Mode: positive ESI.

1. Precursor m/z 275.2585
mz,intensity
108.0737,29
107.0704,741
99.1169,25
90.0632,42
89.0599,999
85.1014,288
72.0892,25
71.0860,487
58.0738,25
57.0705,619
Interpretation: Likely 2-(2-dodecoxyethoxy)ethanol, CCCCCCCCCCCCOCCOCCO or a close isomer (C16H34O3, [M+H]+). It comes off at 283 s.
Fragment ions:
107.0704 C4H11O3+
85.1014 C6H13+
71.0860 C5H11+
57.0705 C4H9+
Chance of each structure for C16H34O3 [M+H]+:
2-(2-dodecoxyethoxy)ethanol, CCCCCCCCCCCCOCCOCCO, p=0.77
something else, p=0.23

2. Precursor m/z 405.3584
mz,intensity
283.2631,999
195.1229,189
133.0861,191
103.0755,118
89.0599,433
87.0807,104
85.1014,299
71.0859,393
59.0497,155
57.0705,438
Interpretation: Ion C23H49O5+, likely [M+H]+ of C23H48O5; structure open. It comes off at 319 s.
Fragment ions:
195.1229 C8H19O5+
103.0755 C5H11O2+
87.0807 C5H11O+
85.1014 C6H13+
71.0859 C5H11+
59.0497 C3H7O+
57.0705 C4H9+

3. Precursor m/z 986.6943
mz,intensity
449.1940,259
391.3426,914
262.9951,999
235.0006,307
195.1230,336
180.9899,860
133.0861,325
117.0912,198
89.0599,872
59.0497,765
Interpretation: Small ions: 133.0861 C6H13O3+, 117.0912 C6H13O2+, 89.0599 C4H9O2+, 59.0497 C3H7O+. It comes off at 309 s.

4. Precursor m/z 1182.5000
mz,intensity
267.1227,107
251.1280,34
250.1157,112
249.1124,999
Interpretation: [2M+NH4]+ of C28H38O13; a weak lead is Lyoniresinol 9'-glucoside, COc1cc(C2c3c(cc(OC)c(O)c3OC)CC(CO)C2COC2OC(CO)C(O)C(O)C2O)cc(OC)c1O or something close to it. Another ion of the same compound would help confirm this. It comes off at 122 s.
Fragment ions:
267.1227 C14H19O5+
249.1124 C14H17O4+

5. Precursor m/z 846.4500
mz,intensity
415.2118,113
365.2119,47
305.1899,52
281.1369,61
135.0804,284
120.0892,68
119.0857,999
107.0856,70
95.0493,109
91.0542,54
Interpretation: Small ions: 119.0857 C9H11+, 107.0856 C8H11+, 95.0493 C6H7O+, 91.0542 C7H7+. It comes off at 222 s.

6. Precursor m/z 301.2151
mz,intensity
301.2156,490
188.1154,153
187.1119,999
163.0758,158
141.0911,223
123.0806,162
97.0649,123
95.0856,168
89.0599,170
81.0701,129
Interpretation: Best ion formula, uncertain: C18H30NaO2+. Another ion of the same compound would help confirm this. It comes off at 247 s.

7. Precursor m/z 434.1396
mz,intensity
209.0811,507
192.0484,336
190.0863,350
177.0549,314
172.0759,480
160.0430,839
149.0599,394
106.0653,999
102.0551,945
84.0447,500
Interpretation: Small ions: 106.0653 C7H8N+, 102.0551 C4H8NO2+, 84.0447 C4H6NO+. Ranked ion formulas (unconfirmed): C20H24N3O6S+ (score 0.08, explains 100%). It comes off at 148 s.

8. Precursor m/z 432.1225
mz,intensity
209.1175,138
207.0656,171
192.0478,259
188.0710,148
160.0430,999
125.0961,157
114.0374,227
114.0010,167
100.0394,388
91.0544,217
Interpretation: Best ion formula, uncertain: C20H22N3O6S+. It comes off at 160 s.
Fragment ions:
209.1175 C12H17O3+
207.0656 C11H11O4+
192.0478 C10H10NOS+
188.0710 C11H10NO2+
160.0430 C6H10NO2S+
125.0961 C8H13O+
114.0374 C5H8NS+
114.0010 C4H4NOS+
100.0394 C4H6NO2+
91.0544 C7H7+

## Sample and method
Organism or sample type: Homo sapiens
MS platform: Q Exactive
Extract: ethanol-water (9:1)
Method: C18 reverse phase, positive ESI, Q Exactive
Material: feces
Time: day 7
